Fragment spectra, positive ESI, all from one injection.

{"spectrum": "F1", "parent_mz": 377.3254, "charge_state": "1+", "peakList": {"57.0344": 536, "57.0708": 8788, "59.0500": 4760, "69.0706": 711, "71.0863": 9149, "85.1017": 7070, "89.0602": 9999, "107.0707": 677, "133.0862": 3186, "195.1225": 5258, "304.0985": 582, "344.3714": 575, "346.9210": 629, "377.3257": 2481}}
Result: [M+H]+ of C21H44O5; a weak lead is 2-[2-[2-(2-tridecoxyethoxy)ethoxy]ethoxy]ethanol, CCCCCCCCCCCCCOCCOCCOCCOCCO or something close to it. Likely class: Organooxygen compounds. RT 2449 s.
Chance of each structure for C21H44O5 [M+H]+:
0.56 2-[2-[2-(2-tridecoxyethoxy)ethoxy]ethoxy]ethanol, CCCCCCCCCCCCCOCCOCCOCCOCCO
0.44 other
Peak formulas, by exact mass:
m/z 377.3257 C21H45O5+ precursor
m/z 195.1225 C8H19O5+ (loss of C13H26)
m/z 107.0707 C4H11O3+
m/z 85.1017 C6H13+
m/z 71.0863 C5H11+
m/z 69.0706 C5H9+
m/z 59.0500 C3H7O+
m/z 57.0708 C4H9+
m/z 57.0344 C3H5O+

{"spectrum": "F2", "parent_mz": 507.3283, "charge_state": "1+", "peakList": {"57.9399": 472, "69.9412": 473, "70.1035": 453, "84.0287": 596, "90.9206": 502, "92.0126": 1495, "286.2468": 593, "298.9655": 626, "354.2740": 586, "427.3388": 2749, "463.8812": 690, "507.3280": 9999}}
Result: The ion is C27H48NaO7+. Another ion of the same compound would help confirm this. RT 2241 s.

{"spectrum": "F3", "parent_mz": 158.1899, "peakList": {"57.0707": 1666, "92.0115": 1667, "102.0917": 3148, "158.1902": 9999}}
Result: The ion is C10H24N+. RT 2734 s.

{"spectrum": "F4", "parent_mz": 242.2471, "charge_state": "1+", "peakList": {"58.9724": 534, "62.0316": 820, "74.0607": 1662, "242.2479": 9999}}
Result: Ion formula probably C15H32NO+. RT 2558 s.
Peak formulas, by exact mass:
m/z 242.2479 C15H32NO+ precursor
m/z 74.0607 C3H8NO+ (loss of C12H24)

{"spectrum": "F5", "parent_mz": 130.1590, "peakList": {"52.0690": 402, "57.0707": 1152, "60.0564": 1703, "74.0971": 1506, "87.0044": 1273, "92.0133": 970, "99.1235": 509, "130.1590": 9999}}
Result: Ion formula probably C8H20N+. RT 3035 s.

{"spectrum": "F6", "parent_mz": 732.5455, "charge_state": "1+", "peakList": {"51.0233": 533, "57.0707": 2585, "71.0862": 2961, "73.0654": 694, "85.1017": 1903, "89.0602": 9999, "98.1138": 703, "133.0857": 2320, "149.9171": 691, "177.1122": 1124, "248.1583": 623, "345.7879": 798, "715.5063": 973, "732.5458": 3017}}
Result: [M+NH4]+ of C36H74O13; a weak lead is CCCCCCCCCCCCOCCOCCOCCOCCOCCOCCOCCOCCOCCOCCOCCOCCO or something close to it. Likely class: Organooxygen compounds. RT 2252 s.
Chance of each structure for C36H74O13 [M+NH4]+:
0.54 CCCCCCCCCCCCOCCOCCOCCOCCOCCOCCOCCOCCOCCOCCOCCOCCO
0.46 other
Peak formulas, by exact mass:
m/z 732.5458 C36H78NO13+ precursor
m/z 177.1122 C8H17O4+
m/z 133.0857 C6H13O3+
m/z 89.0602 C4H9O2+
m/z 85.1017 C6H13+
m/z 73.0654 C4H9O+
m/z 71.0862 C5H11+
m/z 57.0707 C4H9+
m/z 51.0233 C4H3+

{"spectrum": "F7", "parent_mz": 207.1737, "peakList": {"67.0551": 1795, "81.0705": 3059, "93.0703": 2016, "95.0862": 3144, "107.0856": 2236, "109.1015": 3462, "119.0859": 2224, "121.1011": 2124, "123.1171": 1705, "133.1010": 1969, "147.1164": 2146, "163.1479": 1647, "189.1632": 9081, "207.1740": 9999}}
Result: The ion is C14H23O+. RT 2268 s.
Peak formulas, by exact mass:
m/z 207.1740 C14H23O+ precursor
m/z 163.1479 C12H19+ (loss of C2H4O)
m/z 147.1164 C11H15+ (loss of C3H8O)
m/z 133.1010 C10H13+ (loss of C4H10O)
m/z 123.1171 C9H15+ (loss of C5H8O)
m/z 121.1011 C9H13+ (loss of C5H10O)
m/z 119.0859 C9H11+ (loss of C5H12O)
m/z 109.1015 C8H13+ (loss of C6H10O)
m/z 107.0856 C8H11+ (loss of C6H12O)
m/z 95.0862 C7H11+ (loss of C7H12O)
m/z 93.0703 C7H9+ (loss of C7H14O)
m/z 81.0705 C6H9+ (loss of C8H14O)
m/z 67.0551 C5H7+ (loss of C9H16O)

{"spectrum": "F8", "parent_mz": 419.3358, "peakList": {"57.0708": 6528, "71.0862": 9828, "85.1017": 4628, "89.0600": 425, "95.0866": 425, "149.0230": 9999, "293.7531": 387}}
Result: Fragments with one fitting formula: 85.1017 C6H13+, 71.0862 C5H11+. RT 2684 s.

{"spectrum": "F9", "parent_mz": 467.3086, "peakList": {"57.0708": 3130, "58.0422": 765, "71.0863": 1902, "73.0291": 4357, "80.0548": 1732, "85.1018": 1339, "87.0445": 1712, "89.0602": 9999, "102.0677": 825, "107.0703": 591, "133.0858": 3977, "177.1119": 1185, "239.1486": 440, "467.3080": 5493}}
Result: Fragments with one fitting formula: 133.0858 C6H13O3+, 107.0703 C4H11O3+, 89.0602 C4H9O2+, 87.0445 C4H7O2+, 85.1018 C6H13+. Commonly read as 133.0858 (polyethylene glycol unit), 89.0602 (polyethylene glycol unit), though other structures fit. RT 2659 s.

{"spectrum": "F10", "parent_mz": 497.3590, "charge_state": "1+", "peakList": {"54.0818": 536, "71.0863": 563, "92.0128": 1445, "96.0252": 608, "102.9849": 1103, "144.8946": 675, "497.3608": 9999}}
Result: The ion is C30H50NaO4+. Another ion of the same compound would help confirm this. RT 2771 s.

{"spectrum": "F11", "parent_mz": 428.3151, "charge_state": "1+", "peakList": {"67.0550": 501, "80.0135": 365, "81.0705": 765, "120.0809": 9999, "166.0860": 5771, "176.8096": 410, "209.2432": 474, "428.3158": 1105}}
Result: Tentatively the lipid FA 18:2 amide of phenylalanine (C27H41NO3, [M+H]+). RT 2513 s.
Peak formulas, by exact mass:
m/z 428.3158 C27H42NO3+ precursor
m/z 166.0860 C9H12NO2+
m/z 120.0809 C8H10N+
m/z 81.0705 C6H9+
m/z 67.0550 C5H7+

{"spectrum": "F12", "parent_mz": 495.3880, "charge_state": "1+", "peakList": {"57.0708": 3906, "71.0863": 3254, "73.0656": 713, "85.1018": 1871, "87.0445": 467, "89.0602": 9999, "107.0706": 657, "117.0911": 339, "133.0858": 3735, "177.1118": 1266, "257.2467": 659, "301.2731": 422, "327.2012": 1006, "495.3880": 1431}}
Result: [M+H]+ of C26H54O8; a weak lead is Dodecylheptaglycol, CCCCCCCCCCCCOCCOCCOCCOCCOCCOCCOCCO or something close to it. Likely class: Organooxygen compounds. RT 2302 s.
Chance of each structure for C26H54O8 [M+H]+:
0.50 Dodecylheptaglycol, CCCCCCCCCCCCOCCOCCOCCOCCOCCOCCOCCO
0.50 other
Peak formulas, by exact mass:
m/z 495.3880 C26H55O8+ precursor
m/z 327.2012 C14H31O8+ (loss of C12H24)
m/z 177.1118 C8H17O4+
m/z 133.0858 C6H13O3+
m/z 107.0706 C4H11O3+
m/z 89.0602 C4H9O2+
m/z 87.0445 C4H7O2+
m/z 85.1018 C6H13+
m/z 73.0656 C4H9O+
m/z 71.0863 C5H11+
m/z 57.0708 C4H9+

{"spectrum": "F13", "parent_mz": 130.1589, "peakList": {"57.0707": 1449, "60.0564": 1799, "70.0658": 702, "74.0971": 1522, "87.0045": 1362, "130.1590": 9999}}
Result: The ion is C8H20N+. RT 3167 s.

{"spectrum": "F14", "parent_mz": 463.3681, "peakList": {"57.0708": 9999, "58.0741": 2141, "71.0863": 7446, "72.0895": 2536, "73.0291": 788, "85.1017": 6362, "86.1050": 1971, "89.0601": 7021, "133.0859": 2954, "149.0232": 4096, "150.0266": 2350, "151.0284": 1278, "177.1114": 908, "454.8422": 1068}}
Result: Ion formula probably C29H49O4+. What was isolated is the M+2 isotope of that ion. RT 2664 s.

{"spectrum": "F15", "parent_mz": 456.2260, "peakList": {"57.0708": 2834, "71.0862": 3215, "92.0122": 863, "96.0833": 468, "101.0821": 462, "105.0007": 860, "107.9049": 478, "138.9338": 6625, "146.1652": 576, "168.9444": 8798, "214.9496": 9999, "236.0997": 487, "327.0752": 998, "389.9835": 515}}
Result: Fragments with one fitting formula: 146.1652 C7H20N3+, 71.0862 C5H11+. RT 2908 s.

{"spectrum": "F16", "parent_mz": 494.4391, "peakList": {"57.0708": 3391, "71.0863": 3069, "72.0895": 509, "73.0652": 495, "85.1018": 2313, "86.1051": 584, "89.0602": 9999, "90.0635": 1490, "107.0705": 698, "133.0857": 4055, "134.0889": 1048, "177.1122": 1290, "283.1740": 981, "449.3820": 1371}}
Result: [M+NH4]+ of C27H56O6; a weak lead is CCCCCCCCCCCCCCCCCOCCOCCOCCOCCOCCO or something close to it. Likely class: Organooxygen compounds. RT 2747 s.
Chance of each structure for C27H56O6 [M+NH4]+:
0.53 CCCCCCCCCCCCCCCCCOCCOCCOCCOCCOCCO
0.03 CCCCCCCCCCCCCCCCOCCCOCCOCCOCCOCCO (in silico)
0.44 other
Peak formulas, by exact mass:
m/z 107.0705 C4H11O3+
m/z 85.1018 C6H13+
m/z 73.0652 C4H9O+
m/z 71.0863 C5H11+
m/z 57.0708 C4H9+

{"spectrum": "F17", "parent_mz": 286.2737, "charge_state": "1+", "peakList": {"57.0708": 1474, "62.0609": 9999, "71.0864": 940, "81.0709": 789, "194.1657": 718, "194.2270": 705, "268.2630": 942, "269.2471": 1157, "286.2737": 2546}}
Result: [M+H]+ of C17H35NO2; a weak lead is Pentadecanoyl Ethanolamide, CCCCCCCCCCCCCCC(=O)NCCO or something close to it. Likely class: Organonitrogen compounds. RT 2229 s.
Chance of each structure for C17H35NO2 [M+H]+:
0.55 Pentadecanoyl Ethanolamide, CCCCCCCCCCCCCCC(=O)NCCO
0.45 other
Peak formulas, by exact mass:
m/z 286.2737 C17H36NO2+ precursor
m/z 81.0709 C6H9+
m/z 71.0864 C5H11+
m/z 62.0609 C2H8NO+
m/z 57.0708 C4H9+

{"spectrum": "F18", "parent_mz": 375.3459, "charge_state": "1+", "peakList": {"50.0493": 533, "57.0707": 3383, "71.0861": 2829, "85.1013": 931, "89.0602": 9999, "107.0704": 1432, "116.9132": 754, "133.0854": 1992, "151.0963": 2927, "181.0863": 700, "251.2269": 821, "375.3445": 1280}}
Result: [M+H]+ of C22H46O4; a weak lead is 1-[2-[2-(2-butoxyethoxy)ethoxy]ethoxy]dodecane, CCCCCCCCCCCCOCCOCCOCCOCCCC or something close to it. Likely class: Organooxygen compounds. RT 2885 s.
Chance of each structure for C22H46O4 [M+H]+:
0.60 1-[2-[2-(2-butoxyethoxy)ethoxy]ethoxy]dodecane, CCCCCCCCCCCCOCCOCCOCCOCCCC
0.09 2-[2-(2-hexadecoxyethoxy)ethoxy]ethanol, CCCCCCCCCCCCCCCCOCCOCCOCCO
0.31 other
Peak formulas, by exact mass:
m/z 375.3445 C22H47O4+ precursor
m/z 151.0963 C6H15O4+
m/z 107.0704 C4H11O3+
m/z 85.1013 C6H13+
m/z 71.0861 C5H11+
m/z 57.0707 C4H9+

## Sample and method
MS platform: Q Exactive
Material: sewage sludge
Method: iterative inclusion list acquisition
Title: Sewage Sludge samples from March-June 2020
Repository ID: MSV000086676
